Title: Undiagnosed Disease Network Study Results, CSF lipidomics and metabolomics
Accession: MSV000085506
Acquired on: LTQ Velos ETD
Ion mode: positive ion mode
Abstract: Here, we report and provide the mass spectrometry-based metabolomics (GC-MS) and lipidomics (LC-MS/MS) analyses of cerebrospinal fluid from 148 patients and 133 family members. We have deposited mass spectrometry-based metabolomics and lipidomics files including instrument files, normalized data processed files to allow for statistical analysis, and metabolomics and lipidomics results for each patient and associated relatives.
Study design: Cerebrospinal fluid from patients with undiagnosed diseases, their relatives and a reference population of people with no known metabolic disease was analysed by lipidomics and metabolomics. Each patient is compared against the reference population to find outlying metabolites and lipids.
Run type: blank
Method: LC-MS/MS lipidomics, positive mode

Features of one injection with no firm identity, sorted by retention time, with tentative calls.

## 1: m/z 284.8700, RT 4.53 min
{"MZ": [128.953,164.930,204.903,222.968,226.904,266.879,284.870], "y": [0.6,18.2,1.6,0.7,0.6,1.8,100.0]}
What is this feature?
Reads as inorganic or metal-containing ion.

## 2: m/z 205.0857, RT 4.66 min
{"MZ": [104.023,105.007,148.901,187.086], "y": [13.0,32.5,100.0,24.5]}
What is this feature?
Best ion formula, uncertain: C12H13O3+. This scan alone may not settle the call. Some main peaks are unassigned, so the spectrum may be mixed.

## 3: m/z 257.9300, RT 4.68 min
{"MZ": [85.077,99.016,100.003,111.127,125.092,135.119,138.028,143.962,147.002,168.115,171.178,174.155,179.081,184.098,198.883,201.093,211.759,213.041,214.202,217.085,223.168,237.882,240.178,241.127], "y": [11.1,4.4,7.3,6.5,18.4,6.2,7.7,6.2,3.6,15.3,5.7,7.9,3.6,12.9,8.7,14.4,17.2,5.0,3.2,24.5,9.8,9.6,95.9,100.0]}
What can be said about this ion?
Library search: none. No confident formula.

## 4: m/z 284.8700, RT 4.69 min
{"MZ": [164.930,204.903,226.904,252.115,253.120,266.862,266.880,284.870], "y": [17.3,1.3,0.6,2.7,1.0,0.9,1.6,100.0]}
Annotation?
Reads as inorganic or metal-containing ion.

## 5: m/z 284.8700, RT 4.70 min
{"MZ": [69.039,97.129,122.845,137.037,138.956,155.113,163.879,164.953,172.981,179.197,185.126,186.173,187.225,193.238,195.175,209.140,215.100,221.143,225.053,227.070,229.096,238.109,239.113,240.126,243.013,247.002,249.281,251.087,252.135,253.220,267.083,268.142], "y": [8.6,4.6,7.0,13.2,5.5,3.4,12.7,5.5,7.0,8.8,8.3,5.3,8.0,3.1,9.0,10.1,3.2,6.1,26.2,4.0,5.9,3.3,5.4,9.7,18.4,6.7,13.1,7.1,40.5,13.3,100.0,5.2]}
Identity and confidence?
Reads as inorganic or metal-containing ion. This scan alone may not settle the call.

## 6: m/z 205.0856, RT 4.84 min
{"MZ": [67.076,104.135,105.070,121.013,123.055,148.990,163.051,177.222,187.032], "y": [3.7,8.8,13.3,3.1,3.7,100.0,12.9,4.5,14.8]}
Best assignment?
Best ion formula, uncertain: C12H13O3+. This scan alone may not settle the call. Some main peaks are unassigned, so the spectrum may be mixed.

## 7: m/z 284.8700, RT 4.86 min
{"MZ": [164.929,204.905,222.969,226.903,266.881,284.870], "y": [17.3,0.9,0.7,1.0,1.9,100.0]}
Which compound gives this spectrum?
Reads as inorganic or metal-containing ion.

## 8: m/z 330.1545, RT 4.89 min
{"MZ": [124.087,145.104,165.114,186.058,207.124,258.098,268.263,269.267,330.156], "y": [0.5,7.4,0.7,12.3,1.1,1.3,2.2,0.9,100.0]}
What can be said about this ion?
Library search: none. Tentative formulas, best first: C19H24NO2S+, score 0.11.

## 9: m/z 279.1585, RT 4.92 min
{"MZ": [149.023], "y": [100.0], "annotation": ["C8H5O3+"]}
What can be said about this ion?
Likely formula C16H22O4 ([M+H]+, ion C16H23O4+). Class: Benzene and substituted derivatives.
Structure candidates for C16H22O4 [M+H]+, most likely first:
Dibutyl phthalate, CCCCOC(=O)c1ccccc1C(=O)OCCCC 0.26
Diisobutyl phthalate, CC(C)COC(=O)c1ccccc1C(=O)OCC(C)C 0.05
Octyl hydrogen phthalate, CCCCCCCCOC(=O)c1ccccc1C(=O)O 0.05
not listed 0.64

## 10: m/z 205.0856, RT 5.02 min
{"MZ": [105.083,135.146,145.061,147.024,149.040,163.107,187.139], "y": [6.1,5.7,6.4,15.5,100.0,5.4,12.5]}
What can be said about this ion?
Best ion formula, uncertain: C12H13O3+. This scan alone may not settle the call. Some main peaks are unassigned, so the spectrum may be mixed.

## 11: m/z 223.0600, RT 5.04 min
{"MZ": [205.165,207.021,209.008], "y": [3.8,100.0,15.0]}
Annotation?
Reads as siloxane background ion. This scan alone may not settle the call.

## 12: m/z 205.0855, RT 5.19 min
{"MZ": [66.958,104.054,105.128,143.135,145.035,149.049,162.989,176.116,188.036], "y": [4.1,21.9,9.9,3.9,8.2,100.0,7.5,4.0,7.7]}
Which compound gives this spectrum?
Best ion formula, uncertain: C12H13O3+. This scan alone may not settle the call. Some main peaks are unassigned, so the spectrum may be mixed.

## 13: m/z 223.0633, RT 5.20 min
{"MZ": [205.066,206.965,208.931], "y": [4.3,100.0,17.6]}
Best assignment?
Best ion formula, uncertain: C11H12ClN2O+. This scan alone may not settle the call. Some main peaks are unassigned, so the spectrum may be mixed.

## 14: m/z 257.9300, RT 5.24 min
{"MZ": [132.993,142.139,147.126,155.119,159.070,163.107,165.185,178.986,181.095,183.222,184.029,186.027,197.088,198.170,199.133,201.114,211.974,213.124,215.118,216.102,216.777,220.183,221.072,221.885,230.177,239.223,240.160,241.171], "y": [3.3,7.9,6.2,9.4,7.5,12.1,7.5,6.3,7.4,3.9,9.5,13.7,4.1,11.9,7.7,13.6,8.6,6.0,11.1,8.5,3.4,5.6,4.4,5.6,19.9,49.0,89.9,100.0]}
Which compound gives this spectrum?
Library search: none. No confident formula.

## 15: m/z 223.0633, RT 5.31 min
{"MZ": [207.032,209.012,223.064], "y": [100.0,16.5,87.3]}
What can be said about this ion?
Reads as siloxane background ion.
